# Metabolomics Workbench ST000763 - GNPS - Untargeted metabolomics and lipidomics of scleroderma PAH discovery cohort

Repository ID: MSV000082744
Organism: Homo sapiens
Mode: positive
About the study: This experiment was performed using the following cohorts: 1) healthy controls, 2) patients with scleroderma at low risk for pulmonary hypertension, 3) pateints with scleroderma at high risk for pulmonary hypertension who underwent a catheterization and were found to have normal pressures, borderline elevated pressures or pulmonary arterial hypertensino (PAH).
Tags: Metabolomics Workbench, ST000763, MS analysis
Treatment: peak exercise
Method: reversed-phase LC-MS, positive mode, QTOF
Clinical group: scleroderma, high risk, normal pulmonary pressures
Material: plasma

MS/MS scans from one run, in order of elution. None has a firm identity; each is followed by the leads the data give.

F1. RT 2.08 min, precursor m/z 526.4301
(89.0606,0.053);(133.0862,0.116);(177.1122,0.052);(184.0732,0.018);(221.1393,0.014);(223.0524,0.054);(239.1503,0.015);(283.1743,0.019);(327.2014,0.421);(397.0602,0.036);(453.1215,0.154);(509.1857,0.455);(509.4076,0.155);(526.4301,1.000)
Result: Likely formula C27H56O8 ([M+NH4]+, ion C27H60NO8+).
Chance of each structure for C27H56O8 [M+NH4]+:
- CCCCCCCCCCCCCOCCOCCOCCOCCOCCOCCOCCO (0.12)
- CC(C)CCCCCCCCCCOCCOCCOCCOCCOCCOCCOCCO (0.07)
- CCCCCCCCCCCC(C)OCCOCCOCCOCCOCCOCCOCCO (in silico) (0.06)
- none of these (0.75)
Peak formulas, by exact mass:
- 283.1743 = C12H27O7+
- 327.2014 = C14H31O8+ (C13H29N lost)
- 509.4076 = C27H57O8+ (NH3 lost)
- 526.4301 = precursor

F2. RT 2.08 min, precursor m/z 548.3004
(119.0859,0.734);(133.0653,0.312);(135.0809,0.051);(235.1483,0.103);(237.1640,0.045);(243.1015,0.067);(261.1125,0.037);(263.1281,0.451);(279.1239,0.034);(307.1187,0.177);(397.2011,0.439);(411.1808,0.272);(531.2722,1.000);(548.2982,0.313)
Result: Likely formula C33H38O6 ([M+NH4]+, ion C33H42NO6+).
Peak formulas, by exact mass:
- 119.0859 = C9H11+
- 133.0653 = C9H9O+
- 135.0809 = C9H11O+
- 235.1483 = C18H19+
- 237.1640 = C18H21+
- 243.1015 = C15H15O3+
- 263.1281 = C15H19O4+
- 307.1187 = C16H19O6+
- 397.2011 = C24H29O5+ (C9H13NO lost)
- 411.1808 = C24H27O6+ (C9H15N lost)
- 531.2722 = C33H39O6+ (NH3 lost)
- 548.2982 = precursor

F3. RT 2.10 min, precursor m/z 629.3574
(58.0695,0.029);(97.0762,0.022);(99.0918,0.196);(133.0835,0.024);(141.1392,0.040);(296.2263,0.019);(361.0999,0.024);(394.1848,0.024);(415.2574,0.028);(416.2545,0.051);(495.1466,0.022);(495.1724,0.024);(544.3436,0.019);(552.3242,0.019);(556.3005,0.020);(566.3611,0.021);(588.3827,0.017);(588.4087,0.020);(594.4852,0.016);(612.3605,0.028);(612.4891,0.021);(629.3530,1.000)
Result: Low-mass fragments fit 141.1392 C8H17N2+, 99.0918 C5H11N2+, 97.0762 C5H9N2+.

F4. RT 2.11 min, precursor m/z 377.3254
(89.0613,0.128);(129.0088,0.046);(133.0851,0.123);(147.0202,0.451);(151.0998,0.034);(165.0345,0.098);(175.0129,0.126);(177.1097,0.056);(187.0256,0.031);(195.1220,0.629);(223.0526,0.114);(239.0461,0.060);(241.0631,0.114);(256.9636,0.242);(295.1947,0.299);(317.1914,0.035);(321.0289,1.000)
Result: Tentative composition C21H45O5+.

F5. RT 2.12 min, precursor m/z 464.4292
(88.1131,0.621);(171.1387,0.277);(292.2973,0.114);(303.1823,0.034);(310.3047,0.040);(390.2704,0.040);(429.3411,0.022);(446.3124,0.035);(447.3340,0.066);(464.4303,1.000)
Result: Low-mass fragments fit 171.1387 C10H19O2+, 88.1131 C5H14N+.

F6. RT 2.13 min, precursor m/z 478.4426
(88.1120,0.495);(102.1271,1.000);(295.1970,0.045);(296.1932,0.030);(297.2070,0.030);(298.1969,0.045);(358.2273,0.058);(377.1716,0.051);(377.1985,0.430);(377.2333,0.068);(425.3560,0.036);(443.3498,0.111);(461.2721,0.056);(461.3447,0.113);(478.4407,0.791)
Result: Low-mass fragments fit 102.1271 C6H16N+, 88.1120 C5H14N+.

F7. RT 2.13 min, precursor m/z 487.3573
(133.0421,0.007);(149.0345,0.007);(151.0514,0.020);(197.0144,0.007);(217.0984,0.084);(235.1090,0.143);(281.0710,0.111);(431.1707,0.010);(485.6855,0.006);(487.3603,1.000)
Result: Tentative composition C25H52NaO7+. This ion alone may not settle the call.

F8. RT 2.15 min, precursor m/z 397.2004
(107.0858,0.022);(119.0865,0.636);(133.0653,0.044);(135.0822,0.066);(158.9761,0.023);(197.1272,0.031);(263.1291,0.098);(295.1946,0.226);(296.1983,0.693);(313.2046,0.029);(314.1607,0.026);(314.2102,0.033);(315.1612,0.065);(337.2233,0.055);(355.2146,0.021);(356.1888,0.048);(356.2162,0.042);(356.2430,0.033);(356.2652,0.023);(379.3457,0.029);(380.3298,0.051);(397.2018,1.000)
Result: Ion formula C24H29O5+; adduct and structure open. A better scan would help confirm this.

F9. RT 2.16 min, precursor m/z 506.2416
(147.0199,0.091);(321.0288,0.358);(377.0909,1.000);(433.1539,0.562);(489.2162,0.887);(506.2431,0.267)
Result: Likely formula C23H38O7P2 ([M+NH4]+, ion C23H42NO7P2+).
Chance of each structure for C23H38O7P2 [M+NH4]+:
- CC(C)(C)c1cc(C(C)(C)C)c(OP2OCC3(CO2)COP(=O)(O)OC3)c(C(C)(C)C)c1 (in silico) (0.18)
- none of these (0.82)
Peak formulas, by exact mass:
- 147.0199 = C5H8O3P+
- 321.0288 = C11H15O7P2+ (C12H27N lost)
- 377.0909 = C15H23O7P2+ (C8H19N lost)
- 433.1539 = C19H31O7P2+ (C4H11N lost)
- 489.2162 = C23H39O7P2+ (NH3 lost)
- 506.2431 = precursor

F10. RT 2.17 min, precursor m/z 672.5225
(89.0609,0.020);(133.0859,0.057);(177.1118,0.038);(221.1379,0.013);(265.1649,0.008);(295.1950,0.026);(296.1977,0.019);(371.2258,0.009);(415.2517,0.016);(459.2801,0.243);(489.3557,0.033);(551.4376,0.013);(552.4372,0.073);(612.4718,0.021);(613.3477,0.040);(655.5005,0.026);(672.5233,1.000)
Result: Likely formula C34H70O11 ([M+NH4]+, ion C34H74NO11+).
Chance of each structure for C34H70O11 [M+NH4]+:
- CCCCCCCCCCCCCCOCCOCCOCCOCCOCCOCCOCCOCCOCCOCCO (0.35)
- CCCCCCCCCCCCC(C)OCCOCCOCCOCCOCCOCCOCCOCCOCCOCCO (in silico) (0.05)
- none of these (0.60)
Peak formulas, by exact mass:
- 133.0859 = C6H13O3+
- 177.1118 = C8H17O4+
- 221.1379 = C10H21O5+
- 295.1950 = C20H25NO+•
- 459.2801 = C20H43O11+
- 552.4372 = C33H60O6+•
- 612.4718 = C31H66NO10+ (C3H8O lost)
- 655.5005 = C34H71O11+ (NH3 lost)
- 672.5233 = precursor

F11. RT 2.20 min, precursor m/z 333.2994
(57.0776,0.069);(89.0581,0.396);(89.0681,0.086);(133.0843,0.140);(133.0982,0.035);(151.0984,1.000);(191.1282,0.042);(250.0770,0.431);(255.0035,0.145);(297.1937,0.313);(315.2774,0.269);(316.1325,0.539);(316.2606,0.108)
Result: Ion formula C19H41O4+; adduct and structure open. A better scan would help confirm this.

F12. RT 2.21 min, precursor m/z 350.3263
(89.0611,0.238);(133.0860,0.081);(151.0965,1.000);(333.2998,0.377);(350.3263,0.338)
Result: Tentatively 2-[2-(2-tridecoxyethoxy)ethoxy]ethanol, CCCCCCCCCCCCCOCCOCCOCCO or a related isomer (C19H40O4, [M+NH4]+). Class: Organooxygen compounds.
Chance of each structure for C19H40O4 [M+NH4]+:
- 2-[2-(2-tridecoxyethoxy)ethoxy]ethanol, CCCCCCCCCCCCCOCCOCCOCCO (0.51)
- none of these (0.49)
Peak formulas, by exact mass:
- 151.0965 = C6H15O4+ (C13H29N lost)
- 333.2998 = C19H41O4+ (NH3 lost)
- 350.3263 = precursor

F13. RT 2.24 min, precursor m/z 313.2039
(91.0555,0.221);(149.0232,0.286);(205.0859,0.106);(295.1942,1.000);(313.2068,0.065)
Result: Tentative formulas, best first: C16H30N2O2P+ (score 0.36, explains 53%). Mass differences fit H2O to 295.1942.

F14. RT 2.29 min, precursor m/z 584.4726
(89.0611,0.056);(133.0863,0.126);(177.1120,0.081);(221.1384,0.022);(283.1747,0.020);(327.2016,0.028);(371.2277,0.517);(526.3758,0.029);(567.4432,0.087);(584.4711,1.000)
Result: Tentatively CCCCCCCCCCCCCCOCCOCCOCCOCCOCCOCCOCCOCCO or a related isomer (C30H62O9, [M+NH4]+).
Chance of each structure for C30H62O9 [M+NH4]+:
- CCCCCCCCCCCCCCOCCOCCOCCOCCOCCOCCOCCOCCO (0.39)
- CCCCCCCCCCCCC(C)OCCOCCOCCOCCOCCOCCOCCOCCO (in silico) (0.05)
- none of these (0.56)
Peak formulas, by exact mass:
- 133.0863 = C6H13O3+
- 177.1120 = C8H17O4+
- 221.1384 = C10H21O5+
- 327.2016 = C14H31O8+
- 371.2277 = C16H35O9+
- 584.4711 = precursor

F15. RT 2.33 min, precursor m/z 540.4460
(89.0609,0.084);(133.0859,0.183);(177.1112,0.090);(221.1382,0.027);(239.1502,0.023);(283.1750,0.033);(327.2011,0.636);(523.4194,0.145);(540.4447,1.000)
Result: Likely formula C28H58O8 ([M+NH4]+, ion C28H62NO8+).
Chance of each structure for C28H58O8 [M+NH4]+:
- CCCCCCCCCCCCCCOCCOCCOCCOCCOCCOCCOCCO (0.26)
- CCCCCCCCCCCCC(C)OCCOCCOCCOCCOCCOCCOCCO (in silico) (0.06)
- none of these (0.68)
Peak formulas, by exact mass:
- 283.1750 = C12H27O7+
- 327.2011 = C14H31O8+
- 523.4194 = C28H59O8+ (NH3 lost)
- 540.4447 = precursor

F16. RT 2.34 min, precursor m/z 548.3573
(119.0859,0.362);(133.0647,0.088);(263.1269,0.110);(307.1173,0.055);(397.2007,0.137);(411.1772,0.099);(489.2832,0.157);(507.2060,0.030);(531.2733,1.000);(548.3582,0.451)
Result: Tentative composition C26H54NNaO7P+. The selected precursor is its M+2 isotope peak.

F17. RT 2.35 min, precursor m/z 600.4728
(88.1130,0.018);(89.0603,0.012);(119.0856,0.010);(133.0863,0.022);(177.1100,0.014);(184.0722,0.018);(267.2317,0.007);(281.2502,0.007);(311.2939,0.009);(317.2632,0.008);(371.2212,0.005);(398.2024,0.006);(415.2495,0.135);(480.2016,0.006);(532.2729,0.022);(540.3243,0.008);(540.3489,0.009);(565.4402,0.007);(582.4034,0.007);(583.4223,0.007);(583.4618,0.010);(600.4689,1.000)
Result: Low-mass fragments fit 133.0863 C6H13O3+, 119.0856 C9H11+, 89.0603 C4H9O2+, 88.1130 C5H14N+. Commonly read as 133.0863 (polyethylene glycol unit), though other structures fit.

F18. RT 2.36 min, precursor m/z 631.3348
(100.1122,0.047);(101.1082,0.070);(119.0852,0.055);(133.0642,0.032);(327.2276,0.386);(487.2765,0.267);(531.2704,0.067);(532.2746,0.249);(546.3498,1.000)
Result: Low-mass fragments fit 119.0852 C9H11+, 101.1082 C5H13N2+.

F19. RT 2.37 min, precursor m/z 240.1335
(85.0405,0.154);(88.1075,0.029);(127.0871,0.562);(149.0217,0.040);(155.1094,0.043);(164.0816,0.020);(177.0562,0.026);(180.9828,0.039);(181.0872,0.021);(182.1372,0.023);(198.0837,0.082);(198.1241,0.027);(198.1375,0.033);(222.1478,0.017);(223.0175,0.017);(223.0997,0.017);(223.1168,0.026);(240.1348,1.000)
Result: Tentative formulas, best first: C11H18N3O3+ (score 0.35, explains 50%). Low-mass fragments fit 127.0871 C6H11N2O+, 85.0405 C3H5N2O+.

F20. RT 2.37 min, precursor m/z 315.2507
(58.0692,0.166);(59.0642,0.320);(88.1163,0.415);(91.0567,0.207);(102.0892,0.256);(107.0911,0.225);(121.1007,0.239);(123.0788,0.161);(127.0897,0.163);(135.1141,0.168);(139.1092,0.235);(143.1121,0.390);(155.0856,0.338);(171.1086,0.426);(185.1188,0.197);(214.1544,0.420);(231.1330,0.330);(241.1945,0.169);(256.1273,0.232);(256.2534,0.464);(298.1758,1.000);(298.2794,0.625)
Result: Ion formula C18H35O4+; adduct and structure open. A better scan would help confirm this. Much of the strong signal is not assigned to this ion.

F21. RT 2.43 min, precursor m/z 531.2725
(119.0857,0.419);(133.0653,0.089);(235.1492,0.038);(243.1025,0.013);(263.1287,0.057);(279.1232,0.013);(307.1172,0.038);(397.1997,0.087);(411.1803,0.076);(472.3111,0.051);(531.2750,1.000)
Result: Tentative composition C33H39O6+. This ion alone may not settle the call.
Peak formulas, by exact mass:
- 119.0857 = C9H11+
- 133.0653 = C9H9O+
- 235.1492 = C18H19+
- 263.1287 = C15H19O4+
- 307.1172 = C16H19O6+
- 397.1997 = C24H29O5+ (C9H10O lost)
- 411.1803 = C24H27O6+ (C9H12 lost)
- 531.2750 = precursor

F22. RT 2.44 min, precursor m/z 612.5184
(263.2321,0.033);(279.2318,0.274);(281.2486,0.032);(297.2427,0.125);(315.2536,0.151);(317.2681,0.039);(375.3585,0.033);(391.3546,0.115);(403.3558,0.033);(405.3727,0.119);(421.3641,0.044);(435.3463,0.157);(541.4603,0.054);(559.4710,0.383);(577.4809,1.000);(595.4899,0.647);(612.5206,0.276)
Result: Likely formula C36H66O6 ([M+NH4]+, ion C36H70NO6+).
Peak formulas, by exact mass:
- 279.2318 = C18H31O2+
- 297.2427 = C18H33O3+
- 315.2536 = C18H35O4+
- 405.3727 = C27H49O2+
- 541.4603 = C36H61O3+ (H9NO3 lost)
- 559.4710 = C36H63O4+ (2 H2O + NH3 lost)
- 577.4809 = C36H65O5+ (H2O + NH3 lost)
- 612.5206 = precursor
